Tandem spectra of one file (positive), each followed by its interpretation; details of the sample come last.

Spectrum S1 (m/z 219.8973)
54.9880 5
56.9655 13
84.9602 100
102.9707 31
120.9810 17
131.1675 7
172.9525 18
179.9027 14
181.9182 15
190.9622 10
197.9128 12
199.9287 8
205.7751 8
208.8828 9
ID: Likely inorganic or metal-containing ion. Observed at 385 s.

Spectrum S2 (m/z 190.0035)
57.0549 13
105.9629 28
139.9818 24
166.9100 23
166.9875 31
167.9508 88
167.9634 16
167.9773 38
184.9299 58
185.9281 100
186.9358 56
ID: Likely inorganic or metal-containing ion. Observed at 390 s.

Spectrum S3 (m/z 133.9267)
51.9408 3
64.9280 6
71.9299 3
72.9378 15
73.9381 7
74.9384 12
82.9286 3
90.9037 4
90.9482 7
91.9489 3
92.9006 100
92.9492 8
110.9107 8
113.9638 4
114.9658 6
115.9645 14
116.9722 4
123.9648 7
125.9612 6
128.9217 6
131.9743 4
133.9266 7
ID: Likely inorganic or metal-containing ion. Observed at 391 s.

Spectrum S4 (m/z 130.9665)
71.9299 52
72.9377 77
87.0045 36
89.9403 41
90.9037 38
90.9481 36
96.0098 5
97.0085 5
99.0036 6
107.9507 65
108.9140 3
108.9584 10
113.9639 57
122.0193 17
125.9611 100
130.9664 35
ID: Likely inorganic or metal-containing ion. Observed at 393 s.

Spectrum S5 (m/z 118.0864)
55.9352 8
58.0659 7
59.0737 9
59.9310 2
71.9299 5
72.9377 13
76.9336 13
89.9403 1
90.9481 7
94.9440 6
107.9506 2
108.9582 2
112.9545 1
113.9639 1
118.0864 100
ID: Tentative composition C5H12NO2+. Observed at 399 s.

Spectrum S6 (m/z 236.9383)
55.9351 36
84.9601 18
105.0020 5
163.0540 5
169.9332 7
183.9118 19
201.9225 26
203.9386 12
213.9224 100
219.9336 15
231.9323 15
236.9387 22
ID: Likely inorganic or metal-containing ion. Observed at 400 s.

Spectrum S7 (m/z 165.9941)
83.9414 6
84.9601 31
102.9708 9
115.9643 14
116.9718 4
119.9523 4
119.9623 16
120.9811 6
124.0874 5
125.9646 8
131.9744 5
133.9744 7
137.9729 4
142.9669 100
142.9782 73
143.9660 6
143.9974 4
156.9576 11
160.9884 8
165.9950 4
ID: Likely inorganic or metal-containing ion. Observed at 404 s.

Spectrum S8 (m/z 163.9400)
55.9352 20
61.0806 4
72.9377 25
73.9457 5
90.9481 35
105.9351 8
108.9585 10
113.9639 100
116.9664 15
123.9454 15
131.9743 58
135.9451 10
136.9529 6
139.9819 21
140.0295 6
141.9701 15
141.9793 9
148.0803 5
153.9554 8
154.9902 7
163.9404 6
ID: Likely inorganic or metal-containing ion. Observed at 407 s.

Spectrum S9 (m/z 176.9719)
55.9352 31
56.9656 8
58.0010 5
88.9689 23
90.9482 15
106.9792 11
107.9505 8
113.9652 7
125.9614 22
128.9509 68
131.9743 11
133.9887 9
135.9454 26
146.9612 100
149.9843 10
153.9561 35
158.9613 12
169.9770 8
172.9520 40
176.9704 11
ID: Likely inorganic or metal-containing ion. Observed at 409 s.

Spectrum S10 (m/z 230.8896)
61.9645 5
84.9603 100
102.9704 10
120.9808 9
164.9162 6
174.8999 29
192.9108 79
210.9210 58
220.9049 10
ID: Likely inorganic or metal-containing ion. Observed at 411 s.

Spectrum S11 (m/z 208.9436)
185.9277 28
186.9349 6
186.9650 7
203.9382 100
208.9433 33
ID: Likely inorganic or metal-containing ion. Observed at 413 s.

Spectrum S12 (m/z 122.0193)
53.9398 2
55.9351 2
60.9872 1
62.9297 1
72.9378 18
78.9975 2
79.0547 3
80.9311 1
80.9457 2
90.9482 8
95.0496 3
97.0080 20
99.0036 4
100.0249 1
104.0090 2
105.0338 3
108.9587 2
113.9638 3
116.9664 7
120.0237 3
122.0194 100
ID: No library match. No confident formula. Losses from the precursor: H2O to 104.0090. Observed at 414 s.

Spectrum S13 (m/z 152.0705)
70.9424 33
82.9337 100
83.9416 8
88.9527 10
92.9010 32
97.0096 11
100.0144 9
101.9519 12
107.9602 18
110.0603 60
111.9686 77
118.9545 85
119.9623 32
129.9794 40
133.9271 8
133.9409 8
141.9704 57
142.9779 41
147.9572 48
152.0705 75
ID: C8H10NO2+; most likely C8H9NO2 as [M+H]+. No structure assigned. Some main peaks are unassigned, so the spectrum may be mixed. Observed at 415 s.

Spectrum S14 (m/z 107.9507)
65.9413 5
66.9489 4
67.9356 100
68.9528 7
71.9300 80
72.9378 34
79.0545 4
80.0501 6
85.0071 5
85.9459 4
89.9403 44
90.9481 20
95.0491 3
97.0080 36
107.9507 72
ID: Likely inorganic or metal-containing ion. Observed at 417 s.

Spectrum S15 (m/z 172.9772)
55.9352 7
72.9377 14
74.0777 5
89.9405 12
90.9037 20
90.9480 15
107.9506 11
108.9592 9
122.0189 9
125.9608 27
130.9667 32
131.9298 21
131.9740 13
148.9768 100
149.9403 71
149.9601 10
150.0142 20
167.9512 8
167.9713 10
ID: Likely inorganic or metal-containing ion. Observed at 419 s.

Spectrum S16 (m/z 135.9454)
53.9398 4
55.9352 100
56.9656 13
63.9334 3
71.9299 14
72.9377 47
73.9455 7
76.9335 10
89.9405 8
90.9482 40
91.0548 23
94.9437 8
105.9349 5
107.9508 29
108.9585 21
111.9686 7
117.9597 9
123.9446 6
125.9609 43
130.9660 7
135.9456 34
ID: Likely inorganic or metal-containing ion. Observed at 421 s.

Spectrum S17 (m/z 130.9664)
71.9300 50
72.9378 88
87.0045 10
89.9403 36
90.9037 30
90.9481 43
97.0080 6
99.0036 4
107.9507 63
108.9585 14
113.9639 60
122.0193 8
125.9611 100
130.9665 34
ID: Likely inorganic or metal-containing ion. Observed at 426 s.

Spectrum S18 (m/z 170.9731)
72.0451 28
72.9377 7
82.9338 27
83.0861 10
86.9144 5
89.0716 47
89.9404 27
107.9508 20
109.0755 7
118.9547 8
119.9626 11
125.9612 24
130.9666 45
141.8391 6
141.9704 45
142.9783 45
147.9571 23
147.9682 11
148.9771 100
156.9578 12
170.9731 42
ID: Likely inorganic or metal-containing ion. Observed at 437 s.

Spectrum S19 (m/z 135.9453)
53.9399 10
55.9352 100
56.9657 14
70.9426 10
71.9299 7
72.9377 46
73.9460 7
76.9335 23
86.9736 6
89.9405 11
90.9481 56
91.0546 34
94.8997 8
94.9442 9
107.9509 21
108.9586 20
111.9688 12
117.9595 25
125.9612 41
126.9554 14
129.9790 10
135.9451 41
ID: Likely inorganic or metal-containing ion. Observed at 451 s.

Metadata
Study organism: Rattus norvegicus
MS platform: Q Exactive
Method: wash method
Project: ONR Primary - Stool and Plasma
